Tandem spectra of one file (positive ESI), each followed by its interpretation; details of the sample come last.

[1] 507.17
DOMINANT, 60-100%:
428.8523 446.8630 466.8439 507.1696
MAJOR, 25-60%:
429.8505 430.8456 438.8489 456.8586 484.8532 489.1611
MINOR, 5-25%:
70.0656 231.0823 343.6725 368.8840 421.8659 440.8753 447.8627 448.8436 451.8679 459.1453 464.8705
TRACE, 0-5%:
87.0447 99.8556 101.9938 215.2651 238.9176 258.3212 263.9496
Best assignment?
Small ions: 70.0656 C4H8N+. RT = 4.3 min

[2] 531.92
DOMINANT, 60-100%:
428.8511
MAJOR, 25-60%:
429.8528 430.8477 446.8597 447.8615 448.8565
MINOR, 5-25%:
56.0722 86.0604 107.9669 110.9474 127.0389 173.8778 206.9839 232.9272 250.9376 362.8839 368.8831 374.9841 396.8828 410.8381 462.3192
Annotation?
Reads as inorganic or metal-containing ion. (p = 0.65). RT = 4.9 min

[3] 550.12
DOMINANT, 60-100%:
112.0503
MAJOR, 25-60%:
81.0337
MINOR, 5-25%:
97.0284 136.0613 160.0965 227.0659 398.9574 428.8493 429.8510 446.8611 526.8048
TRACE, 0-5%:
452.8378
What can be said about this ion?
Small ions: 112.0503 C4H6N3O+, 81.0337 C5H5O+. RT = 4.7 min

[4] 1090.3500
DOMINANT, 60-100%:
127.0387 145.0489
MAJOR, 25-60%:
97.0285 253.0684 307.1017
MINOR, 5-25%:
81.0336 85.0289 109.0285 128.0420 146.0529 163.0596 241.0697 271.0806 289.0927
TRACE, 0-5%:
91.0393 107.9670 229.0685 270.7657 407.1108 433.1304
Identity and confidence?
Small ions: 109.0285 C6H5O2+, 97.0285 C5H5O2+, 85.0289 C4H5O2+, 81.0336 C5H5O+. RT = 4.6 min

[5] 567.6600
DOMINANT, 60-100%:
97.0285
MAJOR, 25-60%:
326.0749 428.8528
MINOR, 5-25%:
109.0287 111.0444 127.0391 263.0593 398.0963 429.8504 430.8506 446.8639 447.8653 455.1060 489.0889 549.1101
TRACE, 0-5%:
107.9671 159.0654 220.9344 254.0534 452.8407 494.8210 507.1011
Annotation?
Small ions: 127.0391 C6H7O3+, 111.0444 C6H7O2+, 109.0287 C6H5O2+, 97.0285 C5H5O2+. RT = 5.7 min

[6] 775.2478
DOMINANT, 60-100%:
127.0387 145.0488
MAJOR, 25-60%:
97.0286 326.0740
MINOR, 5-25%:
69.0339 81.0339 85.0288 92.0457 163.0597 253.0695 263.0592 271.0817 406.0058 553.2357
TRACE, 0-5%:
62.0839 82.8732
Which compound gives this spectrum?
Small ions: 97.0286 C5H5O2+, 85.0288 C4H5O2+, 81.0339 C5H5O+, 69.0339 C4H5O+. RT = 4.6 min

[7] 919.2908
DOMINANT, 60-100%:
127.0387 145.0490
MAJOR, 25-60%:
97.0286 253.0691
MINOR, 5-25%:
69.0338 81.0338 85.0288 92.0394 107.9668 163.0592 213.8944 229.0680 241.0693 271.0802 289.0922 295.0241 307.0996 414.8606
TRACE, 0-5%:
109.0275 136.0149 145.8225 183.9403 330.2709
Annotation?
Small ions: 97.0286 C5H5O2+, 85.0288 C4H5O2+, 81.0338 C5H5O+, 69.0338 C4H5O+. RT = 4.6 min

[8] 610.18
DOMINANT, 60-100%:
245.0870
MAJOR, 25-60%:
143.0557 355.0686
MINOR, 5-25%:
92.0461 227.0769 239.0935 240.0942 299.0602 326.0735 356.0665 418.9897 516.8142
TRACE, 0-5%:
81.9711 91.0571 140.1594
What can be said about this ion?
Reads as siloxane background ion. A better scan would help confirm this. (p = 0.93). RT = 5.5 min

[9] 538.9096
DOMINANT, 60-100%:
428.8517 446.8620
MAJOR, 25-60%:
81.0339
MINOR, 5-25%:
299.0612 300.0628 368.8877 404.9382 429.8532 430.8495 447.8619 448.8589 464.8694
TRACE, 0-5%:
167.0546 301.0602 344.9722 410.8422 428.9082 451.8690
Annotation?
Reads as inorganic or metal-containing ion. (p = 0.80). RT = 4.7 min

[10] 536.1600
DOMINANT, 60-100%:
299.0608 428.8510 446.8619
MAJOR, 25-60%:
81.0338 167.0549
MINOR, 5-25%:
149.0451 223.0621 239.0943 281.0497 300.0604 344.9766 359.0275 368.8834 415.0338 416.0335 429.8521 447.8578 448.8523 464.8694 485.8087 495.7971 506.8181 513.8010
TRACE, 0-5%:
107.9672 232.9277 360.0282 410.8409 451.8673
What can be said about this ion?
Reads as siloxane background ion. A better scan would help confirm this. (p = 0.93). RT = 4.7 min

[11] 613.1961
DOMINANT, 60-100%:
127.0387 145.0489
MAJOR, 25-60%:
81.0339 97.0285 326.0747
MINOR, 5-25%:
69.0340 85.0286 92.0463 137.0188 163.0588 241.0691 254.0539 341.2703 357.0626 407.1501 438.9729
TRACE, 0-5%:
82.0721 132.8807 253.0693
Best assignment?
Small ions: 97.0285 C5H5O2+, 85.0286 C4H5O2+, 81.0339 C5H5O+, 69.0340 C4H5O+. RT = 4.6 min

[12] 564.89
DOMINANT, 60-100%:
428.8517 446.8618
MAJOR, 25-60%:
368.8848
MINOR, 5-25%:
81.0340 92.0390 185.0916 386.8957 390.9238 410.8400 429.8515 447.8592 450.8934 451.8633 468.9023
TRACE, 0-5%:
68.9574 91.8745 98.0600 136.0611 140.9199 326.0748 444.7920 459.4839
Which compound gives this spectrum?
Reads as inorganic or metal-containing ion. (p = 0.80). RT = 4.8 min

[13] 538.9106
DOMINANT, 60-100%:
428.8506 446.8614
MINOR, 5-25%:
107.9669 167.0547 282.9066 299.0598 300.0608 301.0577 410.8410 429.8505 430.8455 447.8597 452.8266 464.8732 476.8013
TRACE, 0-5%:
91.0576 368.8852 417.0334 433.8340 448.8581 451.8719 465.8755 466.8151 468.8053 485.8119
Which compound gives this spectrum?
Reads as inorganic or metal-containing ion. (p = 0.80). RT = 5.6 min

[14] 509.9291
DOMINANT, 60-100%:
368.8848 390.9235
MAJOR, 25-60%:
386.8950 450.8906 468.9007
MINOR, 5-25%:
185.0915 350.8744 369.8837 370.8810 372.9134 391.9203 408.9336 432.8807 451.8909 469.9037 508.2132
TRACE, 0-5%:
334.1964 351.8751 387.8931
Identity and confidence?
Reads as inorganic or metal-containing ion. (p = 0.80). RT = 4.8 min

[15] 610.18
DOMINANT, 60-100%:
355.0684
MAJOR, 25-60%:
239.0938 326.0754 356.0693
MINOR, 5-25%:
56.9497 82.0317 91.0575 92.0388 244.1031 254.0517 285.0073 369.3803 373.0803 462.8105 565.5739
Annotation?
Reads as siloxane background ion. (p = 0.95). RT = 5.0 min

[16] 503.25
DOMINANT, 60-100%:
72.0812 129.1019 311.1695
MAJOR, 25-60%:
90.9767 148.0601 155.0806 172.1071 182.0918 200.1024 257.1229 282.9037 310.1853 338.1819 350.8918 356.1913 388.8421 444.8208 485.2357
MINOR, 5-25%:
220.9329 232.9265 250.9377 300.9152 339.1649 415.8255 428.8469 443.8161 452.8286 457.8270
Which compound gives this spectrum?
Small ions: 72.0812 C4H10N+. RT = 5.5 min

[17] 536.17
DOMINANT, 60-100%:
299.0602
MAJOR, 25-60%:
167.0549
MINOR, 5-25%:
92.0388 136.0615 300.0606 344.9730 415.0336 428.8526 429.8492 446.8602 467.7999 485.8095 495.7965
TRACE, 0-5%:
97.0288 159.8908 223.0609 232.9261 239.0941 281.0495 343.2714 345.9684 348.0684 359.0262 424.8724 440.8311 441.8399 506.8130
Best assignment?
Reads as siloxane background ion. (p = 0.95). RT = 4.4 min

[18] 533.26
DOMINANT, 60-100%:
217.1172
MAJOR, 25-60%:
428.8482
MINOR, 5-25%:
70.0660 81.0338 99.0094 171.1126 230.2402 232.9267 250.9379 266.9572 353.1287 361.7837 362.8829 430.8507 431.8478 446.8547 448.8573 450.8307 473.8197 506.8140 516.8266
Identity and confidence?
Small ions: 81.0338 C5H5O+, 70.0660 C4H8N+. RT = 4.5 min

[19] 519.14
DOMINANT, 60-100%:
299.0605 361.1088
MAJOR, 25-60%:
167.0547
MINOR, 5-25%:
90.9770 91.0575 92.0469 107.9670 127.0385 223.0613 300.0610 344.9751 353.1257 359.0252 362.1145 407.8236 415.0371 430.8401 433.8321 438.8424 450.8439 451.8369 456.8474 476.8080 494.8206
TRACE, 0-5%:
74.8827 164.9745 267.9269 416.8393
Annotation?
Reads as siloxane background ion. A better scan would help confirm this. (p = 0.93). RT = 5.4 min

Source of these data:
Organism: Nostoc punctiforme
Instrument: Q Exactive
Preparation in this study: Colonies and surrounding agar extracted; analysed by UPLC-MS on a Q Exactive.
Extract: agar surrounding colonies
Strain: ATCC 29133 (PCC 73102)
Genotype: pks2 knockout
Data set: Nostoc punctiforme ATCC 29133
MassIVE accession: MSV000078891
